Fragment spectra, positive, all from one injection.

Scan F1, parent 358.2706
86.0966 Th, 999 C5H12N+
87.0999 Th, 52
199.1807 Th, 498 C11H23N2O+
200.1841 Th, 57
227.1758 Th, 202 C12H23N2O2+
245.1861 Th, 71 C12H25N2O3+
Result: C18H36N3O4+; most likely C18H35N3O4 as [M+H]+. No structure assigned. Estimated probability 0.99. Retention time: 2.7 min.
Structure candidates for C18H35N3O4 [M+H]+, most likely first: Leu-leu-leu, CC(C)CC(N)C(=O)NC(CC(C)C)C(=O)NC(CC(C)C)C(=O)O 15% | Ile-Ile-Ile, CCC(C)C(N)C(=O)NC(C(=O)NC(C(=O)O)C(C)CC)C(C)CC 4% | something else 81%

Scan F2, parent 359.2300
70.0655 Th, 453 C4H8N+
86.0966 Th, 999 C5H12N+
104.0529 Th, 187
132.1020 Th, 161 C6H14NO2+
141.1023 Th, 117 C7H13N2O+
155.1180 Th, 215 C8H15N2O+
183.1130 Th, 184 C9H15N2O2+
200.1395 Th, 936 C9H18N3O2+
228.1345 Th, 216 C10H18N3O3+
229.1551 Th, 434 C11H21N2O3+
Result: Tentatively Asn-Leu-Ile, CCC(C)C(NC(=O)C(CC(C)C)NC(=O)C(N)CC(N)=O)C(=O)O or a related isomer (C16H30N4O5, [M+H]+). Class: Polypeptides. Estimated probability 0.52. Retention time: 2.1 min.

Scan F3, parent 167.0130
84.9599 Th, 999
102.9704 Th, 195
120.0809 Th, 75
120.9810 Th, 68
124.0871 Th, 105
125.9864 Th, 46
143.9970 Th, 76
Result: Probably not a sample metabolite as such: calcium adduct ion, CaC5H7N2O2+. Estimated probability 0.86. Retention time: 3.9 min.

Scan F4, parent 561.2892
70.0655 Th, 464 C4H8N+
72.0811 Th, 436 C4H10N+
84.0446 Th, 165 C4H6NO+
84.0810 Th, 180 C5H10N+
86.0966 Th, 999 C5H12N+
185.0557 Th, 122 C7H9N2O4+
187.1079 Th, 212 C8H15N2O3+
201.1236 Th, 208 C9H17N2O3+
242.0770 Th, 158 C9H12N3O5+
331.1249 Th, 178 C12H19N4O7+
Result: C23H41N6O10+; most likely C23H40N6O10 as [M+H]+. No structure assigned. A better scan would help confirm this. Estimated probability 0.78. Retention time: 1.9 min.

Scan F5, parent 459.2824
70.0655 Th, 312 C4H8N+
72.0812 Th, 362 C4H10N+
86.0966 Th, 999 C5H12N+
120.0809 Th, 94
185.1650 Th, 86 C10H21N2O+
200.1395 Th, 90 C9H18N3O2+
201.1236 Th, 83 C9H17N2O3+
228.1347 Th, 137 C10H18N3O3+
229.1555 Th, 80 C11H21N2O3+
231.1711 Th, 82 C11H23N2O3+
Result: Best ion formula, uncertain: C21H39N4O7+. Estimated probability 0.70. Retention time: 2.5 min.

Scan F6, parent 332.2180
60.0449 Th, 57 C2H6NO+
84.0810 Th, 34
86.0966 Th, 307 C5H12N+
87.0555 Th, 69 C3H7N2O+
128.1071 Th, 66 C7H14NO+
132.1020 Th, 35
173.1287 Th, 999 C8H17N2O2+
174.1323 Th, 86
201.1235 Th, 190 C9H17N2O3+
Result: Tentatively Ser-Ile-Leu, CCC(C)C(NC(=O)C(N)CO)C(=O)NC(CC(C)C)C(=O)O or a related isomer (C15H29N3O5, [M+H]+). Class: Carboxylic acids and derivatives. Estimated probability 0.51. Retention time: 2.2 min.
Structure candidates for C15H29N3O5 [M+H]+, most likely first: Ser-Ile-Ile, CCC(C)C(NC(=O)C(NC(=O)C(N)CO)C(C)CC)C(=O)O 16% | Ser-Ile-Leu, CCC(C)C(NC(=O)C(N)CO)C(=O)NC(CC(C)C)C(=O)O 10% | Ser-Leu-Leu, CC(C)CC(NC(=O)C(CC(C)C)NC(=O)C(N)CO)C(=O)O 4% | Ser-Leu-Ile, CCC(C)C(NC(=O)C(CC(C)C)NC(=O)C(N)CO)C(=O)O 4% | something else 66%

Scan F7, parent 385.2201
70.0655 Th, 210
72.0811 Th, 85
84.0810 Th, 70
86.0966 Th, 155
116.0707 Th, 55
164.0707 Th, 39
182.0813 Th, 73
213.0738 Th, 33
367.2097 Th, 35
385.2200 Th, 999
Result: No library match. No formula scored well. Mass differences fit H2O to 367.2097. Fragments with one fitting formula: 116.0707 C5H10NO2+, 86.0966 C5H12N+, 84.0810 C5H10N+, 72.0811 C4H10N+, 70.0655 C4H8N+. Possible markers: 86.0966 (leucine or isoleucine immonium), 84.0810 (lysine or pipecolate immonium), 70.0655 (proline immonium). Retention time: 2.9 min.

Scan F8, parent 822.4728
70.0656 Th, 738 C4H8N+
72.0813 Th, 118 C4H10N+
86.0967 Th, 755 C5H12N+
120.0808 Th, 999
215.1393 Th, 788 C10H19N2O3+
233.1656 Th, 592 C14H21N2O+
235.1079 Th, 242 C12H15N2O3+
261.1596 Th, 626 C15H21N2O2+
302.1723 Th, 262
348.1913 Th, 109 C18H26N3O4+
Result: C43H64N7O9+; most likely C43H63N7O9 as [M+H]+. No structure assigned. Estimated probability 0.90. Retention time: 3.6 min.

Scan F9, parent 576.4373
70.0657 Th, 238 C4H8N+
72.0810 Th, 211 C4H10N+
84.0809 Th, 114 C5H10N+
86.0966 Th, 463 C5H12N+
100.0758 Th, 608 C5H10NO+
110.0715 Th, 54 C5H8N3+
120.0808 Th, 135
133.0610 Th, 108 C4H9N2O3+
428.3143 Th, 48
576.4370 Th, 999 C33H58N3O5+ (precursor)
Result: Best ion formula, uncertain: C33H58N3O5+. Estimated probability 0.66. Retention time: 3.4 min.
Structure candidates for C33H57N3O5 [M+H]+, most likely first: CC(=O)NCCCCNCCCNC(=O)CCC(C)C1CCC2C3C(O)CC4CC(O)CCC4(C)C3CC(=O)C12C (in silico) 12% | something else 88%

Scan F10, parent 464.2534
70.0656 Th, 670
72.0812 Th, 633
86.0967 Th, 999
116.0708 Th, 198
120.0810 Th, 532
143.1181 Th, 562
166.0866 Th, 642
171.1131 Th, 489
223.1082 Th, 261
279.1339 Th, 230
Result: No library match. No formula scored well. Fragments with one fitting formula: 171.1131 C8H15N2O2+, 143.1181 C7H15N2O+, 116.0708 C5H10NO2+, 86.0967 C5H12N+, 72.0812 C4H10N+, 70.0656 C4H8N+. Possible markers: 86.0967 (leucine or isoleucine immonium), 70.0656 (proline immonium). Retention time: 2.2 min.

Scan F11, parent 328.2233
70.0655 Th, 890 C4H8N+
72.0811 Th, 114 C4H10N+
86.0966 Th, 302 C5H12N+
116.0707 Th, 128 C5H10NO2+
183.1493 Th, 102 C10H19N2O+
211.1443 Th, 102 C11H19N2O2+
215.1393 Th, 999 C10H19N2O3+
216.1427 Th, 117
229.1548 Th, 206 C11H21N2O3+
328.2231 Th, 148 C16H30N3O4+ (precursor)
Result: Tentatively CCC(C)C(NC(=O)C1CCCN1C(=O)C(N)C(C)C)C(=O)O or a related isomer (C16H29N3O4, [M+H]+). Class: Carboxylic acids and derivatives. Estimated probability 0.52. Retention time: 1.8 min.
Structure candidates for C16H29N3O4 [M+H]+, most likely first: Ile-Pro-Val, CCC(C)C(N)C(=O)N1CCCC1C(=O)NC(C(=O)O)C(C)C 28% | Leu-Pro-Val, CC(C)CC(N)C(=O)N1CCCC1C(=O)NC(C(=O)O)C(C)C 10% | CCC(C)C(NC(=O)C1CCCN1C(=O)C(N)C(C)C)C(=O)O 3% | something else 59%

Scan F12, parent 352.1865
70.0655 Th, 103 C4H8N+
75.0556 Th, 131 C2H7N2O+
84.0810 Th, 93 C5H10N+
86.0966 Th, 999 C5H12N+
136.0759 Th, 265 C8H10NO+
143.1181 Th, 953 C7H15N2O+
165.0549 Th, 201 C9H9O3+
171.1130 Th, 214 C8H15N2O2+
182.0814 Th, 374 C9H12NO3+
239.1028 Th, 87 C11H15N2O4+
Result: Tentatively Gly-Ile-Tyr, CCC(C)C(NC(=O)CN)C(=O)NC(Cc1ccc(O)cc1)C(=O)O or a related isomer (C17H25N3O5, [M+H]+). Estimated probability 0.51. Retention time: 1.7 min.
Structure candidates for C17H25N3O5 [M+H]+, most likely first: Gly-Leu-Tyr, CC(C)CC(NC(=O)CN)C(=O)NC(Cc1ccc(O)cc1)C(=O)O 7% | Gly-Ile-Tyr, CCC(C)C(NC(=O)CN)C(=O)NC(Cc1ccc(O)cc1)C(=O)O 6% | Ile-Gly-Tyr, CCC(C)C(N)C(=O)NCC(=O)NC(Cc1ccc(O)cc1)C(=O)O 6% | Leu-Gly-Tyr, CC(C)CC(N)C(=O)NCC(=O)NC(Cc1ccc(O)cc1)C(=O)O 5% | something else 76%

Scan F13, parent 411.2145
70.0655 Th, 292 C4H8N+
72.0812 Th, 178 C4H10N+
86.0966 Th, 375 C5H12N+
120.0809 Th, 669
171.0805 Th, 144 C12H11O+
198.0916 Th, 423 C13H12NO+
200.1074 Th, 140 C13H14NO+
234.1128 Th, 346 C13H16NO3+
357.1814 Th, 999 C20H25N2O4+
358.1850 Th, 226
Result: C20H31N2O7+; most likely C20H30N2O7 as [M+H]+. No structure assigned. Class: Carboxylic acids and derivatives. Estimated probability 0.80. Retention time: 2.4 min.

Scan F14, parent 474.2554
70.0655 Th, 629 C4H8N+
72.0811 Th, 899 C4H10N+
86.0966 Th, 999 C5H12N+
102.0551 Th, 180 C4H8NO2+
132.1020 Th, 200 C6H14NO2+
183.1131 Th, 200 C9H15N2O2+
201.1235 Th, 323 C9H17N2O3+
229.1186 Th, 344 C10H17N2O4+
229.1543 Th, 199 C11H21N2O3+
245.1134 Th, 211 C10H17N2O5+
Result: Best ion formula, uncertain: C20H36N5O8+. Estimated probability 0.51. Retention time: 1.6 min.

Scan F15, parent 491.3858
70.0656 Th, 375 C4H8N+
72.0811 Th, 129 C4H10N+
84.0808 Th, 130 C5H10N+
86.0966 Th, 758 C5H12N+
103.1229 Th, 100 C5H15N2+
116.0706 Th, 122 C5H10NO2+
120.0808 Th, 198
215.1392 Th, 123 C10H19N2O3+
455.3654 Th, 113 C29H47N2O2+
491.3847 Th, 999 C29H51N2O4+ (precursor)
Result: Best ion formula, uncertain: C29H51N2O4+. Estimated probability 0.53. Retention time: 3.3 min.

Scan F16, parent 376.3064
70.0656 Th, 999
72.0812 Th, 737
81.0702 Th, 786 C6H9+
93.0701 Th, 636 C7H9+
95.0856 Th, 792 C7H11+
107.0856 Th, 323 C8H11+
109.1012 Th, 621 C8H13+
121.1016 Th, 635 C9H13+
277.2165 Th, 673 C18H29O2+
357.2711 Th, 714
Result: Best ion formula, uncertain: C20H42NO5+. Estimated probability 0.69. Retention time: 3.8 min.

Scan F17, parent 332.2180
72.0811 Th, 152 C4H10N+
74.0603 Th, 99 C3H8NO+
86.0966 Th, 117 C5H12N+
101.0710 Th, 180 C4H9N2O+
128.1070 Th, 63 C7H14NO+
173.1286 Th, 999 C8H17N2O2+
174.1321 Th, 89
187.1441 Th, 349 C9H19N2O2+
201.1234 Th, 283 C9H17N2O3+
215.1393 Th, 86 C10H19N2O3+
Result: C15H30N3O5+; most likely C15H29N3O5 as [M+H]+. No structure assigned. Estimated probability 0.98. Retention time: 1.8 min.
Structure candidates for C15H29N3O5 [M+H]+, most likely first: Thr-Val-Leu, CC(C)CC(NC(=O)C(NC(=O)C(N)C(C)O)C(C)C)C(=O)O 20% | Thr-Val-Ile, CCC(C)C(NC(=O)C(NC(=O)C(N)C(C)O)C(C)C)C(=O)O 14% | something else 66%

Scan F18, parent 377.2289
70.0655 Th, 999 C4H8N+
72.0811 Th, 144 C4H10N+
86.0966 Th, 824 C5H12N+
136.0758 Th, 259 C8H10NO+
164.1072 Th, 439 C10H14NO+
166.1229 Th, 159 C10H16NO+
200.1280 Th, 496 C10H18NO3+
215.1394 Th, 731 C10H19N2O3+
323.1965 Th, 904 C17H27N2O4+
324.1997 Th, 193
Result: C17H33N2O7+; most likely C17H32N2O7 as [M+H]+. No structure assigned. Estimated probability 0.86. Retention time: 1.8 min.

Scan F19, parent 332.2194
70.0655 Th, 401 C4H8N+
72.0812 Th, 292 C4H10N+
84.0810 Th, 189 C5H10N+
86.0966 Th, 999 C5H12N+
120.0810 Th, 186
132.1022 Th, 186 C6H14NO2+
149.0600 Th, 393 C9H9O2+
159.1131 Th, 234 C7H15N2O2+
173.1288 Th, 702 C8H17N2O2+
201.1234 Th, 285 C9H17N2O3+
Result: C15H30N3O5+; most likely C15H29N3O5 as [M+H]+. No structure assigned. Class: Carboxylic acids and derivatives. Estimated probability 0.95. Retention time: 2.3 min.
Structure candidates for C15H29N3O5 [M+H]+, most likely first: Ser-Ile-Ile, CCC(C)C(NC(=O)C(NC(=O)C(N)CO)C(C)CC)C(=O)O 6% | Ser-Leu-Leu, CC(C)CC(NC(=O)C(CC(C)C)NC(=O)C(N)CO)C(=O)O 5% | Ser-Leu-Ile, CCC(C)C(NC(=O)C(CC(C)C)NC(=O)C(N)CO)C(=O)O 4% | something else 85%

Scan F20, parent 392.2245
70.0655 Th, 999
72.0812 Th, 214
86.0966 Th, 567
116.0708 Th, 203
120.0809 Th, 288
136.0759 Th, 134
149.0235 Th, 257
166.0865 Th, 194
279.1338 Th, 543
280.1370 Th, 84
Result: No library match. No formula scored well. Fragments with one fitting formula: 136.0759 C8H10NO+, 116.0708 C5H10NO2+, 86.0966 C5H12N+, 72.0812 C4H10N+, 70.0655 C4H8N+. Possible markers: 86.0966 (leucine or isoleucine immonium), 70.0655 (proline immonium). Retention time: 2.0 min.

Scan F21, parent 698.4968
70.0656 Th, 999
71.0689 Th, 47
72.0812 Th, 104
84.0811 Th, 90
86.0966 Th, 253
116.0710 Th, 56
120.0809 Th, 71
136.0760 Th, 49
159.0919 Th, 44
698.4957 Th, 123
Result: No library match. No formula scored well. Fragments with one fitting formula: 116.0710 C5H10NO2+, 86.0966 C5H12N+, 84.0811 C5H10N+, 72.0812 C4H10N+, 70.0656 C4H8N+. Possible markers: 86.0966 (leucine or isoleucine immonium), 70.0656 (proline immonium). Retention time: 3.1 min.

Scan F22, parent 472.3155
70.0655 Th, 213 C4H8N+
72.0811 Th, 209 C4H10N+
86.0966 Th, 999 C5H12N+
185.1650 Th, 85 C10H21N2O+
197.1286 Th, 84 C10H17N2O2+
215.1394 Th, 123 C10H19N2O3+
231.1706 Th, 126 C11H23N2O3+
242.1501 Th, 128 C11H20N3O3+
243.1338 Th, 254 C11H19N2O4+
247.1109 Th, 86
Result: C22H42N5O6+; most likely C22H41N5O6 as [M+H]+. No structure assigned. Estimated probability 0.84. Retention time: 2.5 min.

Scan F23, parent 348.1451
70.0655 Th, 249
72.0812 Th, 216
81.0702 Th, 227 C6H9+
86.0966 Th, 382
121.1014 Th, 225 C9H13+
135.1170 Th, 249 C10H15+
230.0271 Th, 240
267.1016 Th, 292 C17H15O3+
277.2162 Th, 415
295.0962 Th, 999 C18H15O4+
Result: Best ion formula, uncertain: C18H22NO6+. A better scan would help confirm this. Estimated probability 0.70. Retention time: 2.9 min.

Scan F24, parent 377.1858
70.0655 Th, 397 C4H8N+
72.0812 Th, 198 C4H10N+
84.0810 Th, 155 C5H10N+
86.0967 Th, 999 C5H12N+
120.0810 Th, 143
155.1180 Th, 161 C8H15N2O+
164.1073 Th, 249 C10H14NO+
183.1128 Th, 140 C9H15N2O2+
200.1421 Th, 491
323.1967 Th, 546
Result: Tentatively Asn-Met-Ile, CCC(C)C(NC(=O)C(CCSC)NC(=O)C(N)CC(N)=O)C(=O)O or a related isomer (C15H28N4O5S, [M+H]+). Estimated probability 0.51. Retention time: 1.7 min.

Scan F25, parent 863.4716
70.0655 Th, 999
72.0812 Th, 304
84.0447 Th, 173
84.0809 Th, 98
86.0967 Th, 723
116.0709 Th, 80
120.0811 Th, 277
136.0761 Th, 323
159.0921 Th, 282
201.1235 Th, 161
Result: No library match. No formula scored well. Fragments with one fitting formula: 159.0921 C10H11N2+, 136.0761 C8H10NO+, 116.0709 C5H10NO2+, 86.0967 C5H12N+, 84.0809 C5H10N+, 84.0447 C4H6NO+, 72.0812 C4H10N+, 70.0655 C4H8N+. Possible markers: 159.0921 (tryptophan immonium), 136.0761 (tyrosine immonium), 86.0967 (leucine or isoleucine immonium). Retention time: 2.8 min.

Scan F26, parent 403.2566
72.0812 Th, 92 C4H10N+
86.0966 Th, 518 C5H12N+
101.0711 Th, 137 C4H9N2O+
132.1020 Th, 102 C6H14NO2+
143.1180 Th, 124 C7H15N2O+
173.1287 Th, 140 C8H17N2O2+
187.1443 Th, 999 C9H19N2O2+
188.1478 Th, 101
189.1235 Th, 86 C8H17N2O3+
215.1394 Th, 256 C10H19N2O3+
Result: Best ion formula, uncertain: C18H35N4O6+. Estimated probability 0.59. Retention time: 2.3 min.

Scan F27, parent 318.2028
60.0449 Th, 103 C2H6NO+
70.0655 Th, 119 C4H8N+
72.0812 Th, 225 C4H10N+
86.0966 Th, 837 C5H12N+
87.0555 Th, 111 C3H7N2O+
159.1131 Th, 552 C7H15N2O2+
173.1287 Th, 999 C8H17N2O2+
187.1080 Th, 164 C8H15N2O3+
201.1235 Th, 306 C9H17N2O3+
205.1184 Th, 133 C8H17N2O4+
Result: Tentatively Ser-Val-Leu, CC(C)CC(NC(=O)C(NC(=O)C(N)CO)C(C)C)C(=O)O or a related isomer (C14H27N3O5, [M+H]+). Class: Carboxylic acids and derivatives. Estimated probability 0.51. Retention time: 1.8 min.
Structure candidates for C14H27N3O5 [M+H]+, most likely first: Ser-Val-Ile, CCC(C)C(NC(=O)C(NC(=O)C(N)CO)C(C)C)C(=O)O 20% | Ser-Val-Leu, CC(C)CC(NC(=O)C(NC(=O)C(N)CO)C(C)C)C(=O)O 15% | Ser-Leu-Val, CC(C)CC(NC(=O)C(N)CO)C(=O)NC(C(=O)O)C(C)C 7% | something else 58%

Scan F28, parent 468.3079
70.0655 Th, 98 C4H8N+
84.0810 Th, 48 C5H10N+
86.0966 Th, 115 C5H12N+
89.0599 Th, 55
110.0714 Th, 742 C5H8N3+
156.0770 Th, 999 C6H10N3O2+
157.0809 Th, 59
344.1734 Th, 230
345.1776 Th, 61
468.3070 Th, 570 C24H42N3O6+ (precursor)
Result: C24H42N3O6+; most likely C24H41N3O6 as [M+H]+. No structure assigned. Class: Carboxylic acids and derivatives. A better scan would help confirm this. Estimated probability 0.81. Retention time: 3.0 min.

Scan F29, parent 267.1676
70.0655 Th, 75 C4H8N+
72.0811 Th, 104 C4H10N+
84.0446 Th, 55 C4H6NO+
84.0810 Th, 119 C5H10N+
86.0966 Th, 137 C5H12N+
110.0715 Th, 81
120.0809 Th, 246
129.1024 Th, 45 C6H13N2O+
154.0840 Th, 300 C6H13NNaO2+
267.1679 Th, 999 C12H24N2NaO3+ (precursor)
Result: Tentatively Leucylleucine, CC(C)CC(N)C(=O)NC(CC(C)C)C(=O)O or a related isomer (C12H24N2O3, [M+Na]+). Class: Carboxylic acids and derivatives. Estimated probability 0.58. Retention time: 1.8 min.
Structure candidates for C12H24N2O3 [M+Na]+, most likely first: Isoleucylisoleucine, CCC(C)C(N)C(=O)NC(C(=O)O)C(C)CC 6% | H-Ile-Leu-OH, CCC(C)C(N)C(=O)NC(CC(C)C)C(=O)O 4% | Leucylleucine, CC(C)CC(N)C(=O)NC(CC(C)C)C(=O)O 4% | something else 86%

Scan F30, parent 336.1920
70.0655 Th, 78 C4H8N+
86.0966 Th, 642 C5H12N+
120.0809 Th, 754
121.0843 Th, 67
143.1181 Th, 999 C7H15N2O+
144.1217 Th, 70
166.0865 Th, 373 C9H12NO2+
171.1130 Th, 194 C8H15N2O2+
177.1024 Th, 286 C10H13N2O+
205.0973 Th, 68 C11H13N2O2+
Result: Tentatively Gly-Leu-Phe, CC(C)CC(NC(=O)CN)C(=O)NC(Cc1ccccc1)C(=O)O or a related isomer (C17H25N3O4, [M+H]+). Class: Carboxylic acids and derivatives. Estimated probability 0.52. Retention time: 2.5 min.
Structure candidates for C17H25N3O4 [M+H]+, most likely first: Gly-Leu-Phe, CC(C)CC(NC(=O)CN)C(=O)NC(Cc1ccccc1)C(=O)O 29% | Gly-Phe-Leu, CC(C)CC(NC(=O)C(Cc1ccccc1)NC(=O)CN)C(=O)O 5% | Gly-Phe-Ile, CCC(C)C(NC(=O)C(Cc1ccccc1)NC(=O)CN)C(=O)O 5% | Gly-Ile-Phe, CCC(C)C(NC(=O)CN)C(=O)NC(Cc1ccccc1)C(=O)O 5% | something else 56%

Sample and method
Organism: Mus musculus
Acquired on: QExactive
Preparation in this study: Fecal pellets dried, homogenized, extracted with 50% methanol, resuspended in 50:50 methanol/water. UHPLC Kinetex C18 with water/acetonitrile 0.1% formic acid gradient, Q Exactive, positive mode, data-dependent MS2.
Strain: DBA/2J
Material: feces
Time: 2 weeks
Data set: Mouse Paroxetine administration
